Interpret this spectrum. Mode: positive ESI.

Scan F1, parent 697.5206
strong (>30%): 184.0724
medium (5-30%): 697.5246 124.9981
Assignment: Ion formula probably C37H75N2NaO6P+. This ion alone may not settle the call. Estimated probability 0.52. Eluted at 723 s.
Peaks: 697.5246: precursor | 124.9981: C4HN2O3+

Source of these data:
Species: Homo sapiens
Mass spectrometer: maXis
Clinical group: cystic fibrosis
Material: lung tissue
Extract: ethyl acetate:methanol:water 2:2:1
Dataset: Cystic Fibrosis Human lung tissue
Repository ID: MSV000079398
